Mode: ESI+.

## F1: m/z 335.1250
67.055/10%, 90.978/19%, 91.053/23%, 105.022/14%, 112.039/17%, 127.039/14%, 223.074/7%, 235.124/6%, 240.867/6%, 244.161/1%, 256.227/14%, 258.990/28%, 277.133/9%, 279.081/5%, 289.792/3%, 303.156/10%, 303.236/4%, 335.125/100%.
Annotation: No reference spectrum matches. No formula scored well. Small ions: 112.039 C5H6NO2+, 91.053 C7H7+, 67.055 C5H7+. Often a marker: 91.053 (benzyl or tropylium); isomers are possible.

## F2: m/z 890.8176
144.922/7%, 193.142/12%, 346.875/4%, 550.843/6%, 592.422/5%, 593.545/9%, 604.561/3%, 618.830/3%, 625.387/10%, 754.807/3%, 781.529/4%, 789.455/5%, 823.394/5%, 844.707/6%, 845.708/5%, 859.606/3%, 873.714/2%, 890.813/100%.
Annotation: Tentative composition C56H108NO6+.

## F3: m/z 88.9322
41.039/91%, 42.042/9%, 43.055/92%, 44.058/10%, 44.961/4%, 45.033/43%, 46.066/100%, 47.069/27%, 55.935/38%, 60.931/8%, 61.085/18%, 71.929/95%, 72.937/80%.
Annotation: Likely iron adduct ion: FeHO2+.

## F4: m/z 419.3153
43.055/18% [C3H7+], 57.070/54% [C4H9+], 62.983/6%, 71.086/100% [C5H11+], 85.101/46% [C6H13+], 109.042/2%, 127.146/4%, 149.024/43%, 150.023/5%, 177.970/3%, 273.912/2%, 281.043/2%, 282.898/8%, 299.828/2%, 326.790/3%, 373.330/3%, 402.076/2%, 402.230/3%.
Annotation: Tentative composition C26H43O4+. This spectrum alone may not be enough to confirm it.

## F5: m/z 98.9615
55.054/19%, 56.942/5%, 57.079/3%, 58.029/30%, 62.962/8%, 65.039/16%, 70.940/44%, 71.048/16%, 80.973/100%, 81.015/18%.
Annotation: Likely inorganic or metal-containing ion.

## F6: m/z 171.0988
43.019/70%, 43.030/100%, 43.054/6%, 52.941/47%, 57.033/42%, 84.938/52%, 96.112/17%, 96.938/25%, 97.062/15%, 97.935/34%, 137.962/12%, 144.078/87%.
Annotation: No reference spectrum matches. No formula scored well. Small ions: 43.054 C3H7+.

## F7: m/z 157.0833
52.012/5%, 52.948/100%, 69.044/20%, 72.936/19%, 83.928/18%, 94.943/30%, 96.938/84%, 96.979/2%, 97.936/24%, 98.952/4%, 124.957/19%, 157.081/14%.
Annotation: Likely inorganic or metal-containing ion.

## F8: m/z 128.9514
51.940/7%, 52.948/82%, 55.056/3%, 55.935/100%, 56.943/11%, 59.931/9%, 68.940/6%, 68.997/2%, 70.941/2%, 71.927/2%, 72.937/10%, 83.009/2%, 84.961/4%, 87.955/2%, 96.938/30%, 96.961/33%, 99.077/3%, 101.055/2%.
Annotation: Likely inorganic or metal-containing ion.

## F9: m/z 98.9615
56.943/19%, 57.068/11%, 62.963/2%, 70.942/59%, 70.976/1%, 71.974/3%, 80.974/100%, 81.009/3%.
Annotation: Likely inorganic or metal-containing ion.

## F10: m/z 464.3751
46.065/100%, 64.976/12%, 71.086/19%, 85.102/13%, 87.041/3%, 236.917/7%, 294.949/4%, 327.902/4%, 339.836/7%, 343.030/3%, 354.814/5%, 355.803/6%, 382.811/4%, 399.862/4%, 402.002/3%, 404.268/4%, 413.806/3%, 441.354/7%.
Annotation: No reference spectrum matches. Ranked ion formulas (unconfirmed): C28H50NO4+, score 0.10. Small ions: 71.086 C5H11+, 46.065 C2H8N+.

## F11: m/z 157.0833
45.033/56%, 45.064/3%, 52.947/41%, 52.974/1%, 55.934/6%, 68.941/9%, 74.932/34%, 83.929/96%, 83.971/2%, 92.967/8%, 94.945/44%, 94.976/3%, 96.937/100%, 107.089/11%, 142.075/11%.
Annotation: Likely inorganic or metal-containing ion.

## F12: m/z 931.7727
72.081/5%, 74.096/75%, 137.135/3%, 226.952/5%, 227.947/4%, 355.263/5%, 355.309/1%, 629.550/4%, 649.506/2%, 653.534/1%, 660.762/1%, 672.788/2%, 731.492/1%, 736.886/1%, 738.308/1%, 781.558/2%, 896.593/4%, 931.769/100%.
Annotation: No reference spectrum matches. No formula scored well. Small ions: 74.096 C4H12N+, 72.081 C4H10N+.

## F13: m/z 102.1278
41.039/13% [C3H5+ loss of C3H11N], 43.055/4%, 44.050/29% [C2H6N+ loss of C4H10], 46.065/43% [C2H8N+ loss of C4H8], 57.070/13% [C4H9+ loss of C2H7N], 57.936/1%, 58.065/100% [C3H8N+ loss of C3H8], 60.078/1%, 72.081/24% [C4H10N+ loss of C2H6], 73.938/3%, 74.058/2%, 74.097/39% [C4H12N+ loss of C2H4], 74.938/1%, 84.936/4%, 87.068/3%, 102.127/60% [C6H16N+ (precursor)].
Annotation: Likely Triethylamine, CCN(CC)CC (C6H15N, [M+H]+).
Structure candidates for C6H15N [M+H]+, most likely first: Triethylamine, CCN(CC)CC (0.80) | not listed (0.20)

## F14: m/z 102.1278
41.039/9% [C3H5+ loss of C3H11N], 44.050/9% [C2H6N+ loss of C4H10], 46.029/2%, 46.065/82% [C2H8N+ loss of C4H8], 55.934/2%, 56.050/1%, 57.070/7% [C4H9+ loss of C2H7N], 57.935/2%, 58.066/100% [C3H8N+ loss of C3H8], 59.074/2%, 60.043/2%, 72.081/26% [C4H10N+ loss of C2H6], 72.937/3%, 73.929/1%, 73.937/2%, 74.061/4%, 74.096/61% [C4H12N+ loss of C2H4], 102.128/72% [C6H16N+ (precursor)].
Annotation: Likely Triethylamine, CCN(CC)CC (C6H15N, [M+H]+).
Structure candidates for C6H15N [M+H]+, most likely first: Triethylamine, CCN(CC)CC (0.80) | not listed (0.20)

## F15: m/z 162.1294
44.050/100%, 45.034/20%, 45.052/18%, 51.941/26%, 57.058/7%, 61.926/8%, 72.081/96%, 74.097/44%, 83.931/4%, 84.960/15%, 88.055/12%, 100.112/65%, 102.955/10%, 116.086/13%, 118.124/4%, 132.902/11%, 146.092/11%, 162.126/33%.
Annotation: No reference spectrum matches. No formula scored well. Small ions: 100.112 C6H14N+, 72.081 C4H10N+, 44.050 C2H6N+.

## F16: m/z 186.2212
41.039/8% [C3H5+], 55.054/2% [C4H7+], 57.070/39% [C4H9+], 58.071/3%, 67.934/1%, 72.079/1%, 74.096/15% [C4H12N+], 84.956/1%, 86.095/5% [C5H12N+], 97.065/1%, 115.053/3%, 128.143/3% [C8H18N+ loss of C4H10], 130.158/46% [C8H20N+ loss of C4H8], 144.179/1%, 158.059/3%, 186.220/100% [C12H28N+ (precursor)].
Annotation: Tentative composition C12H28N+. This spectrum alone may not be enough to confirm it.

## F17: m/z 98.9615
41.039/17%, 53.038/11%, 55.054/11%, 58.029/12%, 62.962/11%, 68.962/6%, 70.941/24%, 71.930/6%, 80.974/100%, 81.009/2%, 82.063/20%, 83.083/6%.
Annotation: Likely inorganic or metal-containing ion.

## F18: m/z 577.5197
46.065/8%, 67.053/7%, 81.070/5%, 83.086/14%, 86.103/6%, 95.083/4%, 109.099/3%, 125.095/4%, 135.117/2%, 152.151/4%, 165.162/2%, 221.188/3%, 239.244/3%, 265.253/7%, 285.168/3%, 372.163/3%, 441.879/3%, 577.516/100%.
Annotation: The ion is C37H69O4+.

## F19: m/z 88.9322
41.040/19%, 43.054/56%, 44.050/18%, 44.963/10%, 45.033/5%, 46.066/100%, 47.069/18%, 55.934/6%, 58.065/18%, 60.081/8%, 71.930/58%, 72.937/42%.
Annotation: Likely iron adduct ion: FeHO2+.

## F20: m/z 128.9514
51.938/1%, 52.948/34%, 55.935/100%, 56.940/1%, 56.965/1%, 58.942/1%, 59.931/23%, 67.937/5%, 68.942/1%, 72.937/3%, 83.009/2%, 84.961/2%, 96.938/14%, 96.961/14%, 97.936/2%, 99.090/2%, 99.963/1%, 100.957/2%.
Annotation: Likely inorganic or metal-containing ion.

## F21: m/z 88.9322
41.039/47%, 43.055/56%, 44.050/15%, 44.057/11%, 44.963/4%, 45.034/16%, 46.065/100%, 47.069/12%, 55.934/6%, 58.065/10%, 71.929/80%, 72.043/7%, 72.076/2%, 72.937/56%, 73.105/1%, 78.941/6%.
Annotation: Likely iron adduct ion: FeHO2+.

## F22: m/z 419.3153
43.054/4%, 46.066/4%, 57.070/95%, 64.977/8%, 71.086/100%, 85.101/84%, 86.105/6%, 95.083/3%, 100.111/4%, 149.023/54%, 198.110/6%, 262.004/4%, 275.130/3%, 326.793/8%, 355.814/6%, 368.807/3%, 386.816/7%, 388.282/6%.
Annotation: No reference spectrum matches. Ranked ion formulas (unconfirmed): C26H43O4+, score 0.89. The first would be C26H42O4 as [M+H]+. Assuming C26H43O4+: peaks explained: 149.023 C8H5O3+, 85.101 C6H13+, 71.086 C5H11+, 57.070 C4H9+.

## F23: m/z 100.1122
41.038/4% [C3H5+ loss of C3H9N], 42.035/8% [C2H4N+ loss of C4H10], 44.050/100% [C2H6N+ loss of C4H8], 55.054/58% [C4H7+ loss of C2H7N], 55.935/4%, 58.028/27%, 58.065/6% [C3H8N+ loss of C3H6], 67.043/5%, 69.034/9%, 70.065/3%, 70.942/4%, 71.930/16%, 71.952/6%, 72.081/36% [C4H10N+ loss of C2H4], 72.938/22%, 83.085/3%, 98.059/3%, 100.111/14% [C6H14N+ (precursor)].
Annotation: Tentative composition C6H14N+. This spectrum alone may not be enough to confirm it.
Structure candidates for C6H13N [M+H]+, most likely first: CC1CCCCN1 (0.09) | Cyclohexylamine, NC1CCCCC1 (0.05) | not listed (0.86)

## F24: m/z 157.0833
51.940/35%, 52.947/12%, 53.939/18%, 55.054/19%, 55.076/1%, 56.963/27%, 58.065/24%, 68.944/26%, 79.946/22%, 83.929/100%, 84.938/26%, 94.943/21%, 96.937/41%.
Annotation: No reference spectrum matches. No formula scored well.

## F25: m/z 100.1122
41.039/24% [C3H5+ loss of C3H9N], 42.033/8% [C2H4N+ loss of C4H10], 43.958/7%, 44.050/90% [C2H6N+ loss of C4H8], 55.054/98% [C4H7+ loss of C2H7N], 55.934/13%, 57.056/6%, 58.029/100%, 58.065/10% [C3H8N+ loss of C3H6], 69.032/21%, 71.929/19%, 72.080/58% [C4H10N+ loss of C2H4], 72.937/50%, 80.049/12%, 81.936/8%, 82.063/7%, 82.942/6%, 100.113/34% [C6H14N+ (precursor)].
Annotation: Tentative composition C6H14N+. This spectrum alone may not be enough to confirm it.
Structure candidates for C6H13N [M+H]+, most likely first: CC1CCCCN1 (0.09) | Cyclohexylamine, NC1CCCCC1 (0.05) | not listed (0.86)

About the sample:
Species: Homo sapiens
MS platform: 6545 Q-TOF LC/MS
Title: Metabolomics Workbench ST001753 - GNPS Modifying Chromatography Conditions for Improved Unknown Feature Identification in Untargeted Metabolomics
Keywords: GNPS
